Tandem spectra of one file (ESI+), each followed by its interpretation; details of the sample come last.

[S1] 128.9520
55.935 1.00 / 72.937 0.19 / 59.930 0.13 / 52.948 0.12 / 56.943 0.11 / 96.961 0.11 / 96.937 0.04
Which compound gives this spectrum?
Reads as inorganic or metal-containing ion. (p = 0.80).

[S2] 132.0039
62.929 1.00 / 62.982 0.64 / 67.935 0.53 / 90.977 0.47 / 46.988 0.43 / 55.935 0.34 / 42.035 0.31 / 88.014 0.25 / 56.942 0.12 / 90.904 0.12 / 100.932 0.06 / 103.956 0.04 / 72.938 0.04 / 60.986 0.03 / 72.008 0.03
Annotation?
Reads as inorganic or metal-containing ion. (p = 0.80).

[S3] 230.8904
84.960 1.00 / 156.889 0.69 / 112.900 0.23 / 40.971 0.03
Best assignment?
Reads as inorganic or metal-containing ion. (p = 0.80).

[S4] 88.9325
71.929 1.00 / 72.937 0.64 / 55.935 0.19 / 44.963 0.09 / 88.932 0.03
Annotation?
Reads as inorganic or metal-containing ion. (p = 0.80).

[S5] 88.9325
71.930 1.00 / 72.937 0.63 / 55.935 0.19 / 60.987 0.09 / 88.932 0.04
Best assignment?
Reads as inorganic or metal-containing ion. (p = 0.80).

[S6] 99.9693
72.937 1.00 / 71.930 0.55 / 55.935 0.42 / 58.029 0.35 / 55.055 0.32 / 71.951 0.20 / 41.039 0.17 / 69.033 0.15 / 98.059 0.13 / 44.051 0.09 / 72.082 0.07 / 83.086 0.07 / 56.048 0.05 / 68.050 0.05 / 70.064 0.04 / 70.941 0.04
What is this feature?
Unknown.

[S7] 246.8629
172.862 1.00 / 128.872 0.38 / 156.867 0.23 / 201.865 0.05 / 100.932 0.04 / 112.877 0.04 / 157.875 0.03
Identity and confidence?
Reads as inorganic or metal-containing ion. (p = 0.80).

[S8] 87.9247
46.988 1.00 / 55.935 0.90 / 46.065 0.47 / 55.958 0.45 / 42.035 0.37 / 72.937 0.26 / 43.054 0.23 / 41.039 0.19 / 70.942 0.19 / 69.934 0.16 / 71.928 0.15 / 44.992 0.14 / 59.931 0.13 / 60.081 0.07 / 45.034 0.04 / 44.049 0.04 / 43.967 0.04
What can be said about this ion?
Reads as inorganic or metal-containing ion. (p = 0.80).

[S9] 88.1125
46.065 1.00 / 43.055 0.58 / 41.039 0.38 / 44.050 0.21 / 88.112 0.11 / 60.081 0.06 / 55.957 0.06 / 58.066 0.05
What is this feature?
Ion C5H14N+, likely [M+H]+ of C5H13N; structure open. Class: Organonitrogen compounds. (p = 0.89).
Structure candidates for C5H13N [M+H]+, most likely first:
  N-ethylpropan-1-amine, CCCNCC, p=0.16
  N,N-dimethylpropan-1-amine, CCCN(C)C, p=0.08
  N-ethylpropan-2-amine, CCNC(C)C, p=0.04
  methanidyl-methyl-propan-2-ylazanium, [CH2-][NH+](C)C(C)C, p=0.03
  none of these, p=0.69
Peak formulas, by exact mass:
  m/z 88.112 C5H14N+ (precursor)
  m/z 60.081 C3H10N+ (loss of C2H4)
  m/z 46.065 C2H8N+ (loss of C3H6)
  m/z 44.050 C2H6N+ (loss of C3H8)
  m/z 43.055 C3H7+ (loss of C2H7N)
  m/z 41.039 C3H5+ (loss of C2H9N)

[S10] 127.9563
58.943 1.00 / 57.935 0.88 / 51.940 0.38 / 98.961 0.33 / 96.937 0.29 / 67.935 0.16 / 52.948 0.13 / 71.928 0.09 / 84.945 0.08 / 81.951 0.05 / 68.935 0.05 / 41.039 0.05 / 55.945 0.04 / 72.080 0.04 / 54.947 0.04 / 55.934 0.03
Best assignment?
Reads as inorganic or metal-containing ion. (p = 0.80).

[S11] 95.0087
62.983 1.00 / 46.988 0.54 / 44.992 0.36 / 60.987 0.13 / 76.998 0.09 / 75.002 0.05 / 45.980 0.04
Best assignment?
Reads as inorganic or metal-containing ion. (p = 0.80).

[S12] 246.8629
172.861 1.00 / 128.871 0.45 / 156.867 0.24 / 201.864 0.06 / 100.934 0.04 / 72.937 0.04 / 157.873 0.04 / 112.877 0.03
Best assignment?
Reads as inorganic or metal-containing ion. (p = 0.80).

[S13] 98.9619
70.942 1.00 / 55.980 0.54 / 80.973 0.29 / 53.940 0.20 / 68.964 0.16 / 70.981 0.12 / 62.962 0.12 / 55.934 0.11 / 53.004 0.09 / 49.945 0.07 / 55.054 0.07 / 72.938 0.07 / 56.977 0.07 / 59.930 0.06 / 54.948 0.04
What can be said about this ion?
Reads as inorganic or metal-containing ion. (p = 0.80).

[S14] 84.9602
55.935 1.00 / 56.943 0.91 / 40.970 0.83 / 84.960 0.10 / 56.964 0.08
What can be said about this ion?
Reads as inorganic or metal-containing ion. (p = 0.80).

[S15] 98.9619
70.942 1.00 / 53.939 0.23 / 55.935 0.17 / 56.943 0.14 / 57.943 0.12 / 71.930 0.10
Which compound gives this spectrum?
Reads as inorganic or metal-containing ion. (p = 0.80).

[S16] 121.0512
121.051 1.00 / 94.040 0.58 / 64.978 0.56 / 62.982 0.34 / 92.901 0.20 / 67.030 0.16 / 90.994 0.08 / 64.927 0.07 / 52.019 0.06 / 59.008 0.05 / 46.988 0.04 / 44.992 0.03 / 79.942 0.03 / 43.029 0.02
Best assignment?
[M+H]+ of C5H4N4, probably Purine, c1ncc2nc[nH]c2n1.

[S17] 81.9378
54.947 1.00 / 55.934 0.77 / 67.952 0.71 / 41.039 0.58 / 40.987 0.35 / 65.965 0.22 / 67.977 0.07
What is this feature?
Reads as inorganic or metal-containing ion. (p = 0.80).

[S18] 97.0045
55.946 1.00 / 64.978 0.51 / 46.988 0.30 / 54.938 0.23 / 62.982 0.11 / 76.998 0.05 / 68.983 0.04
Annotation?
Reads as inorganic or metal-containing ion. (p = 0.80).

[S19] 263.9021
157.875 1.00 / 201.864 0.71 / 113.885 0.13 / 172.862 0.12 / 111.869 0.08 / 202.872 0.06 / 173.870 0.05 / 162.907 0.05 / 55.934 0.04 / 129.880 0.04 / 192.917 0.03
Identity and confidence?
Reads as inorganic or metal-containing ion. (p = 0.80).

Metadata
Organism or sample type: Homo sapiens
MS platform: 6545 Q-TOF LC/MS
Dose: 05 uL injection
Data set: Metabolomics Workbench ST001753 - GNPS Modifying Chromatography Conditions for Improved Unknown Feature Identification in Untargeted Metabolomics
